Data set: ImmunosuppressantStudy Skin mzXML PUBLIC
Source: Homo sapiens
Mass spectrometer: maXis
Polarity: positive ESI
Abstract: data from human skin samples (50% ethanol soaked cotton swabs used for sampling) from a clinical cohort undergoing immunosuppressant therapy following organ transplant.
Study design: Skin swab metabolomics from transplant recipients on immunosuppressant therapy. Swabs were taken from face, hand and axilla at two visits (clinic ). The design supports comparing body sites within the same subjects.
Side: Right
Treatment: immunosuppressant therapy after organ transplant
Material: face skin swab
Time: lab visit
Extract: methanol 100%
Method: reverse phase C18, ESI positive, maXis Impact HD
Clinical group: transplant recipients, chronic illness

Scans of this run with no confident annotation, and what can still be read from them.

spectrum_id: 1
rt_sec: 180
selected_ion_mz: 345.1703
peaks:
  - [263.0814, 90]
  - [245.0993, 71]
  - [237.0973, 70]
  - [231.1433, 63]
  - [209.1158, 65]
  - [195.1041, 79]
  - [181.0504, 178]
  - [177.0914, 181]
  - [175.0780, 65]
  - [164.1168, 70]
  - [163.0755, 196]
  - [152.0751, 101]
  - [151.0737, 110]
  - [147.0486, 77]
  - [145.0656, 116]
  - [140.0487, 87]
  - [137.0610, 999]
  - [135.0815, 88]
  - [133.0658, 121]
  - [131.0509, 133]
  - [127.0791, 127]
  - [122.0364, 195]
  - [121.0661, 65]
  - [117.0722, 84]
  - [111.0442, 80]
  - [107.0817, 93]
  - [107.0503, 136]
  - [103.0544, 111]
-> The ion is C20H25O5+. A better scan would help confirm this.

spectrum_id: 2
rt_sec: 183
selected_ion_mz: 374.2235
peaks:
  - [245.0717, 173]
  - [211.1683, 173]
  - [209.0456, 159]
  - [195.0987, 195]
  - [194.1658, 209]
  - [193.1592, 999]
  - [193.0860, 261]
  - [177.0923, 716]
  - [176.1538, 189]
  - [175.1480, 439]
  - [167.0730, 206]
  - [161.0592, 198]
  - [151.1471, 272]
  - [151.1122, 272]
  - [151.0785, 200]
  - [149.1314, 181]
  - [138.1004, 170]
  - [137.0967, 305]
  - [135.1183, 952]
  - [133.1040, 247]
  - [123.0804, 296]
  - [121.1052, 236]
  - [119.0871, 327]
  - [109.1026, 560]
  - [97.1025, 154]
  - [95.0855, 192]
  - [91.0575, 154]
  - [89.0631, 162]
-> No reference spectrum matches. No confident formula. Small ions: 151.1122 C10H15O+, 137.0967 C9H13O+, 95.0855 C7H11+.

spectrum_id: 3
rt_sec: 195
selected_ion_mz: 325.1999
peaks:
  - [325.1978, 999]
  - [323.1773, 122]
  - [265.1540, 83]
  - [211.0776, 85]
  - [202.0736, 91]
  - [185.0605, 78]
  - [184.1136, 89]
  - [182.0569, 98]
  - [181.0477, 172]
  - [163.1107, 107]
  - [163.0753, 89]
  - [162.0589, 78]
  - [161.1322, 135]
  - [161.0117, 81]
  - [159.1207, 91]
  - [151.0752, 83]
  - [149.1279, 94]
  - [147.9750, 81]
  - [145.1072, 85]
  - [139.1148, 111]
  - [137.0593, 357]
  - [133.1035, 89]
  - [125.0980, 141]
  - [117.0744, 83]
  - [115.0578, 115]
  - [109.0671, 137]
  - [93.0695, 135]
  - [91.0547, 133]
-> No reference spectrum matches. No confident formula. Small ions: 161.1322 C12H17+, 149.1279 C6H17N2O2+, 93.0695 C7H9+, 91.0547 C7H7+. Often a marker: 91.0547 (benzyl or tropylium); isomers are possible.

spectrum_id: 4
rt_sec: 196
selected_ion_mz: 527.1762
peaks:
  - [325.0922, 71, "C15H17O8+"]
  - [185.0818, 199, "C9H13O4+"]
  - [182.0535, 101]
  - [181.0503, 999, "C9H9O4+"]
  - [155.0712, 56, "C8H11O3+"]
  - [153.0557, 106, "C8H9O3+"]
  - [140.0480, 46]
-> [M+H]+ of C24H30O13; a weak lead is COc1cc(C(=O)OCC2OC(Oc3cc(OC)c(OC)c(OC)c3)C(O)C(O)C2O)cc(OC)c1O or something close to it. Estimated probability 0.53.
Ranked candidates for C24H30O13 [M+H]+: COc1cc(C(=O)OCC2OC(Oc3cc(OC)c(OC)c(OC)c3)C(O)C(O)C2O)cc(OC)c1O, p=0.12; COc1cc(OC)c(OC2OC(COC(=O)c3cc(OC)c(O)c(OC)c3)C(O)C(O)C2O)c(OC)c1 (in silico), p=0.04; not listed, p=0.84

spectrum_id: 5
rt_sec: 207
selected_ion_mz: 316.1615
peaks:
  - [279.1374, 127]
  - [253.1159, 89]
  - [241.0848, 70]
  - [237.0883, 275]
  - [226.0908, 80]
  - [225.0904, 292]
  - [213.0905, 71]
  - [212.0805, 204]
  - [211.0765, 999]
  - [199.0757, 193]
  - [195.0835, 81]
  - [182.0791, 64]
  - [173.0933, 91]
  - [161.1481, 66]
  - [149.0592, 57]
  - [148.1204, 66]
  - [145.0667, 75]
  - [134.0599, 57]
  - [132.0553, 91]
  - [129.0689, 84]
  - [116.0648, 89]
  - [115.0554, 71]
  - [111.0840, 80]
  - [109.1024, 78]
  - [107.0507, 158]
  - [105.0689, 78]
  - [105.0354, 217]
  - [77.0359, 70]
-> Likely metal adduct ion. Estimated probability 0.58.

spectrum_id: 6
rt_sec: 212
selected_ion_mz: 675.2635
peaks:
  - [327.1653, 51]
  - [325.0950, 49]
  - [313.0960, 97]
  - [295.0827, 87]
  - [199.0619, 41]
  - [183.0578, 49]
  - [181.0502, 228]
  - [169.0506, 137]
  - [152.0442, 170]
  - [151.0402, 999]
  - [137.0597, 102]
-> The ion is C34H43O14+.

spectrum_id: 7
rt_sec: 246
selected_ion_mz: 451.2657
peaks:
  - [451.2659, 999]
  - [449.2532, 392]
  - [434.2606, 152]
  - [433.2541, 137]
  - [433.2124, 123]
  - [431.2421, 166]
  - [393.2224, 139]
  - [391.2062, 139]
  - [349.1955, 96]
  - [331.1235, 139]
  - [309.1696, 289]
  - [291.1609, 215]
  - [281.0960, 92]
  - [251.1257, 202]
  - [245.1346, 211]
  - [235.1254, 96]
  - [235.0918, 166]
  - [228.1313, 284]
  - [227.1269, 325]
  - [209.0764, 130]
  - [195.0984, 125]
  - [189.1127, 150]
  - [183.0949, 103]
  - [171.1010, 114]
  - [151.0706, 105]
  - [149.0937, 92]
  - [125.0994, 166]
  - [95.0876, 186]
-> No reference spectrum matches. No confident formula. Neutral losses: H2O to 433.2541.

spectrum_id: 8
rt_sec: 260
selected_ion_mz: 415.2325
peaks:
  - [415.2353, 191, "C21H35O8+ (precursor)"]
  - [319.1883, 122]
  - [317.2066, 170]
  - [228.1335, 173]
  - [227.1280, 999, "C12H19O4+"]
  - [218.1022, 109]
  - [211.1317, 114, "C12H19O3+"]
  - [191.0658, 112]
  - [189.1110, 420, "C9H17O4+"]
  - [183.0980, 132]
  - [181.0479, 114]
  - [177.0412, 104]
  - [171.1018, 247, "C9H15O3+"]
  - [167.1103, 132]
  - [157.0665, 104]
  - [153.0914, 257, "C9H13O2+"]
  - [151.0774, 117]
  - [151.0380, 153, "C8H7O3+"]
  - [149.0967, 127, "C10H13O+"]
  - [149.0672, 175]
  - [135.0800, 117, "C9H11O+"]
  - [125.0965, 864, "C8H13O+"]
  - [125.0625, 119]
  - [109.0654, 137, "C7H9O+"]
  - [107.0859, 221, "C8H11+"]
  - [99.0431, 163, "C5H7O2+"]
  - [97.1024, 363]
  - [93.0685, 104]
-> Best ion formula, uncertain: C21H35O8+. This ion alone may not settle the call. Estimated probability 0.72.

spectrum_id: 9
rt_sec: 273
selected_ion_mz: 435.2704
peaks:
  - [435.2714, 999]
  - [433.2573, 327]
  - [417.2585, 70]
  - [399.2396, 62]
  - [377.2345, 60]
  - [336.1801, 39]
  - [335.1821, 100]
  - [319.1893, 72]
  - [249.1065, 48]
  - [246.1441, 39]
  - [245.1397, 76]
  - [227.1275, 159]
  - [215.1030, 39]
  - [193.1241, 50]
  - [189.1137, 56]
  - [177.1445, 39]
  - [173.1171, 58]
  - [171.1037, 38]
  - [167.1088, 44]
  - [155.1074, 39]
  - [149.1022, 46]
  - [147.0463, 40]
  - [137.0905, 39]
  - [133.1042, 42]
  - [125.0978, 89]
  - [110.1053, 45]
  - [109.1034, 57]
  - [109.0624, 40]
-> Best ion formula, uncertain: C23H40NaO6+. This spectrum alone may not be enough to confirm it.

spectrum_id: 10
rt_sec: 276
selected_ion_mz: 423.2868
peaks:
  - [421.2498, 76]
  - [241.2342, 193]
  - [240.2319, 999, "C15H30NO+"]
  - [183.1751, 104, "C12H23O+"]
  - [151.1133, 43]
  - [119.0862, 47, "C9H11+"]
-> [M+H]+ of C20H42N2O5S; a weak lead is CCCCCCCCCCCC(=O)NCCC[N+](C)(C)CC(O)CS(=O)(=O)[O-] or something close to it. A better scan would help confirm this. Estimated probability 0.60.
Ranked candidates for C20H42N2O5S [M+H]+: CCCCCCCCCCCC(=O)NCCC[N+](C)(C)CC(O)CS(=O)(=O)[O-], p=0.60; not listed, p=0.40

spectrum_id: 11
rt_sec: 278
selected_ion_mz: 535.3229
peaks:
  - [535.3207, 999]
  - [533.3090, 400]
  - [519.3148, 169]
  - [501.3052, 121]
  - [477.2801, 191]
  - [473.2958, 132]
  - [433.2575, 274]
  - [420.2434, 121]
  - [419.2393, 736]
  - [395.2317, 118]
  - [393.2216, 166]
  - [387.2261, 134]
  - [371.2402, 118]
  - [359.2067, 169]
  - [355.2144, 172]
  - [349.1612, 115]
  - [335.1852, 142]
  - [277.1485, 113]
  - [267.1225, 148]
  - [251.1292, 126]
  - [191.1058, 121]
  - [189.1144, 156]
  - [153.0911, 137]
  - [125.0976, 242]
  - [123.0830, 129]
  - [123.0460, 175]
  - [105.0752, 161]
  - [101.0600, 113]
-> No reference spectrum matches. Tentative formulas, best first: C25H47N2O10+ (score 0.13, explains 68%). Small ions: 101.0600 C5H9O2+.

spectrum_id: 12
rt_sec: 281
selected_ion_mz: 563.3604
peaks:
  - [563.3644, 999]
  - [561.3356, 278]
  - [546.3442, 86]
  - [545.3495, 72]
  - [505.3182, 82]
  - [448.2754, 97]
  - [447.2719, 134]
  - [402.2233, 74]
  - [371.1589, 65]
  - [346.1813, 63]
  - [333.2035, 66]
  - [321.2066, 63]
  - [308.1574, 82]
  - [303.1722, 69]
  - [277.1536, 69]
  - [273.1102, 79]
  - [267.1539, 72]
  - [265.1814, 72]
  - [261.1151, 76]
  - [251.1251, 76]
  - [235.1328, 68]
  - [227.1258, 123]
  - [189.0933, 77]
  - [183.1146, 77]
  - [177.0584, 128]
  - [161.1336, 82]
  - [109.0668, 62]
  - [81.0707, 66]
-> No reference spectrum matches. No confident formula. Neutral losses: H2O to 545.3495. Small ions: 81.0707 C6H9+.

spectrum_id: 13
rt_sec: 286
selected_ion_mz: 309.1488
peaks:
  - [267.0999, 171]
  - [252.0771, 310, "C16H12O3+•"]
  - [236.0796, 246]
  - [235.0737, 673]
  - [229.0847, 228, "C14H13O3+ (loss of C6H8)"]
  - [219.0823, 228]
  - [208.0825, 173]
  - [207.0811, 593, "C15H11O+"]
  - [195.0811, 182, "C14H11O+"]
  - [185.0956, 205, "C13H13O+"]
  - [179.0871, 324]
  - [178.0773, 228, "C14H10+•"]
  - [165.0679, 164]
  - [162.0682, 830, "C10H10O2+•"]
  - [161.0593, 383, "C10H9O2+"]
  - [147.0447, 999, "C9H7O2+"]
  - [141.0716, 358]
  - [137.0601, 520, "C8H9O2+"]
  - [133.0662, 310]
  - [131.0480, 276]
  - [130.0409, 235, "C9H6O+•"]
  - [128.0622, 217, "C10H8+•"]
  - [119.0513, 240]
  - [115.0548, 285, "C9H7+"]
  - [107.0503, 171]
  - [105.0706, 267, "C8H9+"]
  - [102.0476, 162]
  - [91.0552, 210, "C7H7+"]
-> Best ion formula, uncertain: C20H21O3+. Estimated probability 0.81.

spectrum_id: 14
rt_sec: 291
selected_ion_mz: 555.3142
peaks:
  - [555.3130, 999, "C27H48NaO10+ (precursor)"]
  - [553.2794, 184]
  - [409.2204, 223, "C20H34NaO7+"]
  - [395.2040, 210, "C19H32NaO7+"]
  - [381.2234, 195, "C19H34NaO6+"]
  - [367.2058, 151]
  - [249.1838, 123]
  - [217.1431, 166, "C11H21O4+"]
  - [209.1532, 149, "C13H21O2+"]
  - [183.1326, 143]
  - [183.1030, 133]
  - [175.1118, 149, "C12H15O+"]
  - [173.1394, 128]
  - [171.1386, 453, "C10H19O2+"]
  - [163.1120, 207, "C11H15O+"]
  - [151.1116, 131, "C10H15O+"]
  - [149.1317, 133, "C11H17+"]
  - [137.0592, 154, "C8H9O2+"]
  - [127.0725, 120, "C5H12NaO2+"]
  - [125.0962, 172, "C8H13O+"]
  - [123.0823, 141]
  - [121.1012, 192, "C9H13+"]
  - [119.0891, 164]
  - [113.1370, 131]
  - [107.0859, 131, "C8H11+"]
  - [107.0480, 118]
  - [97.1019, 151, "C7H13+"]
  - [95.0533, 156]
-> Best ion formula, uncertain: C27H48NaO10+.

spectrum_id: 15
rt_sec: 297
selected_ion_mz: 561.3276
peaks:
  - [543.3195, 309, "C28H47O10+ (loss of H2O)"]
  - [526.3074, 203]
  - [525.3060, 218, "C28H45O9+ (loss of 2 H2O)"]
  - [415.2329, 182, "C21H35O8+"]
  - [401.2179, 272, "C20H33O8+"]
  - [397.2238, 223, "C21H33O7+"]
  - [387.2382, 403, "C20H35O7+"]
  - [383.2059, 200, "C20H31O7+"]
  - [373.2223, 399, "C19H33O7+"]
  - [369.2271, 301, "C20H33O6+"]
  - [356.2176, 162, "C19H32O6+•"]
  - [355.2112, 475, "C19H31O6+"]
  - [245.1381, 545, "C12H21O5+"]
  - [231.1243, 189]
  - [228.1319, 168]
  - [227.1283, 999, "C12H19O4+"]
  - [213.1122, 511, "C11H17O4+"]
  - [189.1124, 924, "C9H17O4+"]
  - [175.0969, 384, "C8H15O4+"]
  - [172.1412, 127]
  - [171.1385, 309, "C10H19O2+"]
  - [171.1020, 347, "C9H15O3+"]
  - [157.0859, 233, "C8H13O3+"]
  - [153.0908, 146, "C9H13O2+"]
  - [139.0778, 151]
  - [125.0966, 673, "C8H13O+"]
  - [111.0824, 275]
  - [97.1024, 195]
-> Best ion formula, uncertain: C28H49O11+.

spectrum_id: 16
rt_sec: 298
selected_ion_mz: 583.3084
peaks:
  - [583.3072, 999, "C28H48NaO11+ (precursor)"]
  - [581.3234, 56]
  - [437.2146, 59, "C21H34NaO8+"]
  - [423.2005, 113, "C20H32NaO8+"]
  - [410.2218, 116]
  - [409.2164, 136]
  - [395.2059, 206]
  - [349.1986, 34, "C18H30NaO5+"]
  - [269.1164, 33]
  - [251.1276, 33, "C14H19O4+"]
  - [249.1109, 32]
  - [227.1280, 67, "C12H19O4+"]
  - [213.1124, 39, "C11H17O4+"]
  - [211.1313, 30, "C10H20NaO3+"]
  - [211.0984, 82]
  - [207.1068, 32]
  - [197.0795, 57, "C8H14NaO4+"]
  - [193.1223, 29, "C12H17O2+"]
  - [189.1134, 80, "C9H17O4+"]
  - [187.1116, 33, "C13H15O+"]
  - [183.1021, 53, "C10H15O3+"]
  - [171.1382, 98, "C10H19O2+"]
  - [171.1021, 35, "C9H15O3+"]
  - [149.0980, 29]
  - [139.0757, 30, "C8H11O2+"]
  - [121.1029, 35]
  - [97.1032, 39]
  - [93.0715, 30]
-> Best ion formula, uncertain: C28H48NaO11+.

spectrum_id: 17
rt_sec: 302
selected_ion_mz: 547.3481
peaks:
  - [545.3482, 122]
  - [529.3405, 246, "C28H49O9+ (loss of H2O)"]
  - [511.3294, 158, "C28H47O8+ (loss of 2 H2O)"]
  - [388.2410, 476]
  - [387.2373, 999, "C20H35O7+"]
  - [371.2395, 106]
  - [370.2313, 132]
  - [369.2264, 450, "C20H33O6+"]
  - [360.2438, 99]
  - [359.2418, 514, "C19H35O6+"]
  - [295.1895, 191, "C17H27O4+"]
  - [277.1832, 179]
  - [259.1662, 132]
  - [246.1456, 148]
  - [245.1394, 482, "C12H21O5+"]
  - [227.1281, 520, "C12H19O4+"]
  - [217.1447, 566, "C11H21O4+"]
  - [199.1331, 161, "C11H19O3+"]
  - [190.1117, 125]
  - [189.1123, 816, "C9H17O4+"]
  - [171.1039, 370]
  - [153.0924, 159]
  - [143.1082, 193]
  - [126.0985, 133]
  - [125.0972, 919]
  - [107.0869, 350]
  - [97.1020, 323, "C7H13+"]
  - [79.0603, 106]
-> C28H51O10+; most likely C28H50O10 as [M+H]+. No structure assigned. Estimated probability 0.81.

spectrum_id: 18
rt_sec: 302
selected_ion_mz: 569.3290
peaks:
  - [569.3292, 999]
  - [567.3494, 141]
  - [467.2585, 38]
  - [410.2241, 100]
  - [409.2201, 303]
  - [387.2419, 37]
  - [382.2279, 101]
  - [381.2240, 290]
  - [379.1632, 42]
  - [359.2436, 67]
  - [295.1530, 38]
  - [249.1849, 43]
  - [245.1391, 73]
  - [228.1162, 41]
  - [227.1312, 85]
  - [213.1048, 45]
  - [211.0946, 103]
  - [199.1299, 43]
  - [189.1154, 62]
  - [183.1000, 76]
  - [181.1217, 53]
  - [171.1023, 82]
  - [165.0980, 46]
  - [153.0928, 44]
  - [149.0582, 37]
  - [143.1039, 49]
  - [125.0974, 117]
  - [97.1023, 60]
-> The ion is C28H50NaO10+. This ion alone may not settle the call.

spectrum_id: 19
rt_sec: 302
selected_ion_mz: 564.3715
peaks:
  - [562.3445, 133]
  - [561.3433, 222]
  - [545.3342, 141]
  - [530.3367, 155]
  - [529.3366, 338, "C28H49O9+ (loss of H2O + NH3)"]
  - [421.2557, 153]
  - [419.2647, 136, "C21H39O8+"]
  - [405.2615, 153]
  - [388.2477, 276]
  - [387.2358, 626, "C20H35O7+"]
  - [369.2280, 461]
  - [359.2436, 414, "C19H35O6+"]
  - [309.1335, 148, "C16H21O6+"]
  - [295.1895, 254, "C17H27O4+"]
  - [277.1826, 141, "C20H23N+•"]
  - [267.1982, 168, "C19H25N+•"]
  - [267.1561, 123]
  - [245.1390, 306, "C12H21O5+"]
  - [227.1284, 459, "C12H19O4+"]
  - [217.1439, 299, "C11H21O4+"]
  - [189.1135, 999]
  - [177.0914, 136, "C11H13O2+"]
  - [171.1003, 419]
  - [143.1083, 350]
  - [125.0970, 703, "C8H13O+"]
  - [98.1039, 143]
  - [97.1015, 434, "C7H13+"]
  - [81.0707, 113, "C6H9+"]
-> C28H54NO10+; most likely C28H50O10 as [M+NH4]+. No structure assigned. A better scan would help confirm this. Estimated probability 0.85.
